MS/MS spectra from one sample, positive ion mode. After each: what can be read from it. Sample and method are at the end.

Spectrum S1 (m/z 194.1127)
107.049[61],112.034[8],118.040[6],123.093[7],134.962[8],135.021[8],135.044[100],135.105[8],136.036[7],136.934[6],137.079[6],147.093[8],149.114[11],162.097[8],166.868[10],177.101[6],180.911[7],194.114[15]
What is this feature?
No confident formula. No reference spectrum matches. It comes off at 4.3 min.

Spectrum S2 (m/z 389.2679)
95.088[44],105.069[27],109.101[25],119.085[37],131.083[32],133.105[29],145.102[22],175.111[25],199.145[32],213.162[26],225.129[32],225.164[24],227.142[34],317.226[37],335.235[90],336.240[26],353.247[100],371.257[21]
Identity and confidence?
C24H37O4+; most likely C24H36O4 as [M+H]+. No structure assigned. Estimated probability 0.78. It comes off at 4.4 min.
Structure candidates, most likely first: 3,12-Diketocholanic acid, CC(CCC(=O)O)C1CCC2C3CCC4CC(=O)CCC4(C)C3CC(=O)C12C as [M+H]+ 23%; CC(CCC(=O)O)C1CCC2C3C(O)C(O)C4CC(O)CCC4(C)C3CC(O)C12C as [M+H-2H2O]+ 3%; not listed 74%
Peaks: m/z 105.069 C8H9+; m/z 109.101 C8H13+; m/z 119.085 C9H11+; m/z 145.102 C11H13+; m/z 175.111 C12H15O+; m/z 225.164 C17H21+ (C7H16O4 lost); m/z 227.142 C16H19O+ (C8H18O3 lost); m/z 317.226 C24H29+ (H8O4 lost); m/z 335.235 C24H31O+ (3 H2O lost); m/z 353.247 C24H33O2+ (2 H2O lost); m/z 371.257 C24H35O3+ (H2O lost)

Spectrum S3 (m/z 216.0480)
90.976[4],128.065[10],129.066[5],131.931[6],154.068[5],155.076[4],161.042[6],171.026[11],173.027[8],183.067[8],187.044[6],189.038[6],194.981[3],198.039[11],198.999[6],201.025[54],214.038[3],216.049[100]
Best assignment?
C12H10NOS+; most likely C12H9NOS as [M+H]+. No structure assigned. A better scan would help confirm this. Estimated probability 0.77. It comes off at 4.3 min.
Peaks: m/z 161.042 C10H9S+ (C2HNO lost); m/z 171.026 C11H7S+ (CH3NO lost); m/z 187.044 C11H9NS+•; m/z 189.038 C11H9OS+ (HCN lost); m/z 201.025 C11H7NOS+•; m/z 216.049 C12H10NOS+ precursor

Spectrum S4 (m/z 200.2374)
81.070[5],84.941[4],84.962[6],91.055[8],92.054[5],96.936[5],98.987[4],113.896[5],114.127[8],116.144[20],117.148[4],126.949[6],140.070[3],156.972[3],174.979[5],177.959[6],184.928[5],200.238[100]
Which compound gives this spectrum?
Best ion formula, uncertain: C13H30N+. It comes off at 3.8 min.

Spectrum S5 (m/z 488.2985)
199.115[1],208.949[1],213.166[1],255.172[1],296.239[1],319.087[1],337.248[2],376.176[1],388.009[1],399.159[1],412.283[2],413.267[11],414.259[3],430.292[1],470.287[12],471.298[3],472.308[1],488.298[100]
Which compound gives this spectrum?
Tentatively glycocholic acid, CC(CCC(=O)NCC(=O)O)C1CCC2C3C(O)CC4CC(O)CCC4(C)C3CC(O)C12C or a related isomer (C26H43NO6, [M+Na]+). Likely class: Steroids and steroid derivatives. Estimated probability 0.63. It comes off at 4.2 min.
Peaks: m/z 255.172 C16H24NaO+; m/z 296.239 C21H30N+ (C5H13NaO6 lost); m/z 337.248 C22H34NaO+ (C4H9NO5 lost); m/z 430.292 C24H41NNaO4+ (C2H2O2 lost); m/z 470.287 C26H41NNaO5+ (H2O lost); m/z 471.298 C26H42NNaO5+•

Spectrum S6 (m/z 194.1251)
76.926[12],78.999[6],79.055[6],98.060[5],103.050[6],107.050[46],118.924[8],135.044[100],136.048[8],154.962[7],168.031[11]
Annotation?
Small ions: 103.050 C3H7N2O2+. No confident formula. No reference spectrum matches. It comes off at 3.7 min.

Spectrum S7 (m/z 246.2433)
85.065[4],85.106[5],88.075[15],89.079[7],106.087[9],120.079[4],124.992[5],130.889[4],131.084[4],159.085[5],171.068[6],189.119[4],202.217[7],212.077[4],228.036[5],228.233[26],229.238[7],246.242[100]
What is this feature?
Best ion formula, uncertain: C14H32NO2+. It comes off at 3.6 min.

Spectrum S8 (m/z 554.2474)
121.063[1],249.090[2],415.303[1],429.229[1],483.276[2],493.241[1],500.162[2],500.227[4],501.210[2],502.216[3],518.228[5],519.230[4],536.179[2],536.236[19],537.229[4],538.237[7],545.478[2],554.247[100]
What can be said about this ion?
Mass differences fit H2O to 536.236, 2 H2O to 518.228. No confident formula. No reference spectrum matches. It comes off at 4.0 min.

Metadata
Species: Prevotella oralis
Acquired on: maXis
Sample metadata: strain: Prevotella oralis HGA0225; extract: methanol; material: bacterial culture; time: 72 h anaerobic incubation; medium: fecal culture medium with bile salts; method: polar C18 reverse phase, positive ESI, maXis Q-ToF
Study: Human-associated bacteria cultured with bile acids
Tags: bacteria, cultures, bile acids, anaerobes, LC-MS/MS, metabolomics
